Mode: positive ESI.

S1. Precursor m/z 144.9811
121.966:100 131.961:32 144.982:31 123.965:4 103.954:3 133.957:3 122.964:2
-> Reads as inorganic or metal-containing ion. Observed at 622 s.

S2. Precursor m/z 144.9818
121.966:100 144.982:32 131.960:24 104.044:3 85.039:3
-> Reads as inorganic or metal-containing ion. Observed at 607 s.

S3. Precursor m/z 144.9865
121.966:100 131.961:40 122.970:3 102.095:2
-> Reads as inorganic or metal-containing ion. Observed at 609 s.

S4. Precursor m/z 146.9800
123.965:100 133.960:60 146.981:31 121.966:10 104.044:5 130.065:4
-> Reads as inorganic or metal-containing ion. Observed at 616 s.

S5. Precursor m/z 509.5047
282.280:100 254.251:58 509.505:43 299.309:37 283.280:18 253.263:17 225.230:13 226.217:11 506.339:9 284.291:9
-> Ion formula probably C32H65N2O2+. Class: Fatty Acyls. Observed at 584 s.
Assigned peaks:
- 509.505 precursor
- 282.280 C18H36NO+
- 253.263 C16H33N2+
- 226.217 C14H28NO+

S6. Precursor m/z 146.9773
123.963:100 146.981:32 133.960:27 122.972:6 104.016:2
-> Reads as inorganic or metal-containing ion. Observed at 623 s.

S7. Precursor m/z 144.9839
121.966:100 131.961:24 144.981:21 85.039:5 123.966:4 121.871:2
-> Reads as inorganic or metal-containing ion. Observed at 624 s.

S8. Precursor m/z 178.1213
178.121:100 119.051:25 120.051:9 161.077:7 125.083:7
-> Composition C11H16NO+; not identified further. This scan alone may not settle the call. Observed at 576 s.

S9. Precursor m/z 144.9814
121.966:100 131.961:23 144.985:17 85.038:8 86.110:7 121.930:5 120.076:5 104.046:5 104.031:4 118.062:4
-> Reads as inorganic or metal-containing ion. Observed at 587 s.

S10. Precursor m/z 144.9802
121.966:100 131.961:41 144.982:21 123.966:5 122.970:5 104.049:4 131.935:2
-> Reads as inorganic or metal-containing ion. Observed at 623 s.

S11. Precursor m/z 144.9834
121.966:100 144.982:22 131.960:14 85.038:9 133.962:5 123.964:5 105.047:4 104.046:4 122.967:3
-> Ion formula probably C5H2N2NaS+. This scan alone may not settle the call. Some main peaks are unassigned, so the spectrum may be mixed. Observed at 590 s.

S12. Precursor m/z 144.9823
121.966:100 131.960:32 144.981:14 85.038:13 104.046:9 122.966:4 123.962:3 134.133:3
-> Reads as inorganic or metal-containing ion. Observed at 588 s.

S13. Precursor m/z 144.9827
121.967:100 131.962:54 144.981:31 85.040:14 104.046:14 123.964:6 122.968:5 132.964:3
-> Reads as inorganic or metal-containing ion. Observed at 589 s.

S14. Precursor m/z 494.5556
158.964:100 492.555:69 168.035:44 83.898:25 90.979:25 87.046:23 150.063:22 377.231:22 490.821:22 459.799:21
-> Reads as inorganic or metal-containing ion. Observed at 591 s.

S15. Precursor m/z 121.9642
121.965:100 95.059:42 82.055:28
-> Reads as inorganic or metal-containing ion. This scan alone may not settle the call. Observed at 595 s.

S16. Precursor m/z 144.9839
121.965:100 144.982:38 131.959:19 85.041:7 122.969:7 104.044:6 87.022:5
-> Ion formula probably C5H2N2NaS+. This scan alone may not settle the call. Some main peaks are unassigned, so the spectrum may be mixed. Observed at 593 s.

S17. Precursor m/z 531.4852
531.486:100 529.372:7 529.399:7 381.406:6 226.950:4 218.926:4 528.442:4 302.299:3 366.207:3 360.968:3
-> Ion formula probably C32H64N2NaO2+. This ion alone may not settle the call. Observed at 584 s.

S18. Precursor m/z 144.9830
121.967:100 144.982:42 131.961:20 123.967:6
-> Reads as inorganic or metal-containing ion. Observed at 608 s.

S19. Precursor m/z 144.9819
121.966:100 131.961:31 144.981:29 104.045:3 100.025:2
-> Reads as inorganic or metal-containing ion. Observed at 604 s.

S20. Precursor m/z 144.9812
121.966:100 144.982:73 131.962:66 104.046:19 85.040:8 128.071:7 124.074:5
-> Ion formula probably C2H7ClO3P+. This scan alone may not settle the call. Some main peaks are unassigned, so the spectrum may be mixed. Observed at 586 s.

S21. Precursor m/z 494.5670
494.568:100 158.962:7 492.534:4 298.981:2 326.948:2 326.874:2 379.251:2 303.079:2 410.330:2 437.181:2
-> Ion formula probably C34H72N+. This scan alone may not settle the call. Observed at 620 s.

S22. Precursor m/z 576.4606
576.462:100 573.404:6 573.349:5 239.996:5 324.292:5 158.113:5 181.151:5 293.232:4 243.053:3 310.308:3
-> Ion formula probably C33H63NNaO5+. This ion alone may not settle the call. Observed at 573 s.

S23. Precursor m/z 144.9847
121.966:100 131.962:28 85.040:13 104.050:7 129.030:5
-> Reads as inorganic or metal-containing ion. This scan alone may not settle the call. Observed at 581 s.

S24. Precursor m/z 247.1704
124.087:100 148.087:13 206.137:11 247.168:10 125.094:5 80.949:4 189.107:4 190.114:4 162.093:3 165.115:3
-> Ion formula probably C16H23O2+. This scan alone may not settle the call. Observed at 578 s.

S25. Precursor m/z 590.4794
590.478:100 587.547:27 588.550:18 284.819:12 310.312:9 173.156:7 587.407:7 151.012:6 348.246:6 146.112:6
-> Ion formula probably C34H65NNaO5+. This ion alone may not settle the call. Observed at 583 s.

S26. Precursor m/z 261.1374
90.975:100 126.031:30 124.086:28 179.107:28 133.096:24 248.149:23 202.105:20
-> Low-mass fragments fit 133.096 C5H13N2O2+, 124.086 C6H10N3+. Observed at 618 s.

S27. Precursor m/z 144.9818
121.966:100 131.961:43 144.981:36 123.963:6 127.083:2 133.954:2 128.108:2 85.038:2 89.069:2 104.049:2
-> Reads as inorganic or metal-containing ion. Observed at 601 s.

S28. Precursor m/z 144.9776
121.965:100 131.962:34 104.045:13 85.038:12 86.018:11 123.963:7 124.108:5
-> Reads as inorganic or metal-containing ion. Observed at 580 s.

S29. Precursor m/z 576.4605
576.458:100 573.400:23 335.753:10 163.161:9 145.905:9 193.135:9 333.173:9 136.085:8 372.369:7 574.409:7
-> Ion formula probably C33H63NNaO5+. This ion alone may not settle the call. Observed at 570 s.

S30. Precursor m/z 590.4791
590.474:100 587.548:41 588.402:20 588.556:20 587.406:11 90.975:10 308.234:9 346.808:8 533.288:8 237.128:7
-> Ion formula probably C34H65NNaO5+. This ion alone may not settle the call. Observed at 584 s.

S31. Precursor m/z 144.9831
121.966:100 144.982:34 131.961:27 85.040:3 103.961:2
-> Reads as inorganic or metal-containing ion. Observed at 615 s.

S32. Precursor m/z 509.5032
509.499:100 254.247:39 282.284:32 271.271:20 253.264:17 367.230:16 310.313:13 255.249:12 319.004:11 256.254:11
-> Ion formula probably C32H65N2O2+. This scan alone may not settle the call. Observed at 585 s.

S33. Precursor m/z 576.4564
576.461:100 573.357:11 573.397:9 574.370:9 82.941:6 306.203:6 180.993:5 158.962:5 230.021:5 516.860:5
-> Ion formula probably C33H63NNaO5+. This ion alone may not settle the call. Observed at 574 s.

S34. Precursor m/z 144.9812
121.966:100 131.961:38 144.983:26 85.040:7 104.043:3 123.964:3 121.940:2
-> Reads as inorganic or metal-containing ion. Observed at 606 s.

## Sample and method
Organism or sample type: Homo sapiens
MS platform: maXis impact HD
Study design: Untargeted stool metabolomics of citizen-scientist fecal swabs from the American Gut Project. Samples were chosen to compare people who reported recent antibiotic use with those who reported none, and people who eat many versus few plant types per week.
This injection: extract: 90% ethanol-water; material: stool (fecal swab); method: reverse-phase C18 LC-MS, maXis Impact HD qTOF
Study: American Gut Phase 1 - Metabolomics
